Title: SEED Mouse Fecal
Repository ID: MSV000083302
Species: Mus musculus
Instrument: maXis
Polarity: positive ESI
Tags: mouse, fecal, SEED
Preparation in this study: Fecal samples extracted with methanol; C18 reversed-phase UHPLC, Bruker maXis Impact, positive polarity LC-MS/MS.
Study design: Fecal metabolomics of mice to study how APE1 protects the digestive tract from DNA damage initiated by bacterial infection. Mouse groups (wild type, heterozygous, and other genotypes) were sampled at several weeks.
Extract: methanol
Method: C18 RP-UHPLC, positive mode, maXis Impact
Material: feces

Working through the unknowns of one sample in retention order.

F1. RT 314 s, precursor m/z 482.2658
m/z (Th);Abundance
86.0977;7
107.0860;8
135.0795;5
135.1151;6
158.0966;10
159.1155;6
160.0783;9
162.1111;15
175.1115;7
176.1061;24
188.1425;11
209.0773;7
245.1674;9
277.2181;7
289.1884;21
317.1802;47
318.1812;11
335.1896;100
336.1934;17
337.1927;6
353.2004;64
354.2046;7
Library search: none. Formula: undetermined. Low-mass fragments fit 158.0966 C11H12N+, 107.0860 C8H11+.

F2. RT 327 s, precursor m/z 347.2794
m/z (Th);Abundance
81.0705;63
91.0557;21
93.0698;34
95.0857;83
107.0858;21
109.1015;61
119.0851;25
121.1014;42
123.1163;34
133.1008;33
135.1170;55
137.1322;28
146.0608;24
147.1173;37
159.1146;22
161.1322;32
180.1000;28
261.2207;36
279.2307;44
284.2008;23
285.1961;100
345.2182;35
Ion C19H39O5+, likely [M+H]+ of C19H38O5; structure open. Class: Fatty Acyls.
Possible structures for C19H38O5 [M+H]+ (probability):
methyl 9,10,18-trihydroxyoctadecanoate, COC(=O)CCCCCCCC(O)C(O)CCCCCCCCO: 4%
9,18-dihydroxy-10-methoxyoctadecanoic acid, COC(CCCCCCCCO)C(O)CCCCCCCC(=O)O: 4%
10,18-dihydroxy-9-methoxyoctadecanoic acid, COC(CCCCCCCC(=O)O)C(O)CCCCCCCCO: 4%
none of these: 88%
Peaks:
m/z 81.0705 C6H9+
m/z 93.0698 C7H9+
m/z 95.0857 C7H11+
m/z 107.0858 C8H11+
m/z 109.1015 C8H13+
m/z 119.0851 C9H11+
m/z 121.1014 C9H13+
m/z 123.1163 C9H15+
m/z 133.1008 C10H13+
m/z 135.1170 C10H15+
m/z 137.1322 C10H17+
m/z 147.1173 C11H15+
m/z 161.1322 C12H17+ loss of C7H22O5
m/z 261.2207 C18H29O+ loss of CH10O4
m/z 279.2307 C18H31O2+ loss of CH8O3

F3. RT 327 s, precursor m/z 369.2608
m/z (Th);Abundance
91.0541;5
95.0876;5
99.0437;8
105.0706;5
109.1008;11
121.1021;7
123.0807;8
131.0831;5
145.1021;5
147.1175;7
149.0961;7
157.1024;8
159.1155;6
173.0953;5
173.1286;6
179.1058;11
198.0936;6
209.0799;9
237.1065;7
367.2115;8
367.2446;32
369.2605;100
Ion formula probably C21H37O5+. A better scan would help confirm this.

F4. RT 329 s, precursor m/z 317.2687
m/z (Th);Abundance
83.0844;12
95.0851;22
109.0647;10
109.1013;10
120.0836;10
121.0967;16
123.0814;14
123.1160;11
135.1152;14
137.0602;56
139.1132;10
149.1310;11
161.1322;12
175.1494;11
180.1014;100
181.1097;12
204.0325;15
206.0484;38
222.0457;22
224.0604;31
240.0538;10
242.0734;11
Ion formula probably C18H37O4+. A better scan would help confirm this. Much of the strong signal is not assigned to this ion.

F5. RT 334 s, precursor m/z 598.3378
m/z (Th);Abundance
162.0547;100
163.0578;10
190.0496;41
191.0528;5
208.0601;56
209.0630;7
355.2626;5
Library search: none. Ranked ion formulas (unconfirmed): C31H52NO8S+ (score 0.18, explains 100%).

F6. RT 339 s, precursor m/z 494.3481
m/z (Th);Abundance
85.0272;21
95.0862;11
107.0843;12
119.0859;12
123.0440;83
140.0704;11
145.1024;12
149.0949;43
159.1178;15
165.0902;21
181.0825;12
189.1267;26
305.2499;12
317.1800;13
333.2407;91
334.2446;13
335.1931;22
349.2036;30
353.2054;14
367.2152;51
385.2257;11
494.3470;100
Ion formula probably C28H48NO6+. A better scan would help confirm this.
Peaks:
m/z 85.0272 C4H5O2+
m/z 95.0862 C7H11+
m/z 107.0843 C8H11+
m/z 119.0859 C9H11+
m/z 123.0440 C7H7O2+
m/z 140.0704 C7H10NO2+
m/z 149.0949 C10H13O+
m/z 165.0902 C10H13O2+
m/z 189.1267 C13H17O+
m/z 333.2407 C21H33O3+ loss of C7H15NO3
m/z 494.3470 C28H48NO6+ precursor

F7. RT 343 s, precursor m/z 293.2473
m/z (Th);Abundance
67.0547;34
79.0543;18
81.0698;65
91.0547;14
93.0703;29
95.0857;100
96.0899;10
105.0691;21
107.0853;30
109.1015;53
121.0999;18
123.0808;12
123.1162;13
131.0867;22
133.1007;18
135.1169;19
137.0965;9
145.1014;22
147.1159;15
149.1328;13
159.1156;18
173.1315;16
A weak lead: FA 18:3 methyl ester, C19H32O2, [M+H]+.
Peaks:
m/z 67.0547 C5H7+
m/z 79.0543 C6H7+
m/z 81.0698 C6H9+
m/z 91.0547 C7H7+
m/z 93.0703 C7H9+
m/z 95.0857 C7H11+ loss of C12H22O2
m/z 105.0691 C8H9+ loss of C11H24O2
m/z 107.0853 C8H11+ loss of C11H22O2
m/z 109.1015 C8H13+ loss of C11H20O2
m/z 121.0999 C9H13+ loss of C10H20O2
m/z 123.0808 C8H11O+ loss of C11H22O
m/z 123.1162 C9H15+ loss of C10H18O2
m/z 133.1007 C10H13+ loss of C9H20O2
m/z 135.1169 C10H15+ loss of C9H18O2
m/z 137.0965 C9H13O+ loss of C10H20O
m/z 145.1014 C11H13+ loss of C8H20O2
m/z 147.1159 C11H15+ loss of C8H18O2
m/z 149.1328 C11H17+ loss of C8H16O2
m/z 159.1156 C12H15+ loss of C7H18O2

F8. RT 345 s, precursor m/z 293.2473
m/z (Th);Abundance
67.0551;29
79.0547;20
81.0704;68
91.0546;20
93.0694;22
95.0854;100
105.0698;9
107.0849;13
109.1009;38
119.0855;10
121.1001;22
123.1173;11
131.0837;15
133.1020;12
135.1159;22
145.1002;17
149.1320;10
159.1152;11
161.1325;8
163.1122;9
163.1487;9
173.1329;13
A weak lead: FA 18:3 methyl ester, C19H32O2, [M+H]+.
Peaks:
m/z 67.0551 C5H7+
m/z 79.0547 C6H7+
m/z 81.0704 C6H9+
m/z 91.0546 C7H7+
m/z 93.0694 C7H9+
m/z 95.0854 C7H11+ loss of C12H22O2
m/z 105.0698 C8H9+ loss of C11H24O2
m/z 107.0849 C8H11+ loss of C11H22O2
m/z 109.1009 C8H13+ loss of C11H20O2
m/z 119.0855 C9H11+ loss of C10H22O2
m/z 121.1001 C9H13+ loss of C10H20O2
m/z 123.1173 C9H15+ loss of C10H18O2
m/z 133.1020 C10H13+ loss of C9H20O2
m/z 135.1159 C10H15+ loss of C9H18O2
m/z 145.1002 C11H13+ loss of C8H20O2
m/z 149.1320 C11H17+ loss of C8H16O2
m/z 161.1325 C12H17+ loss of C7H16O2
m/z 163.1122 C11H15O+ loss of C8H18O
m/z 163.1487 C12H19+ loss of C7H14O2
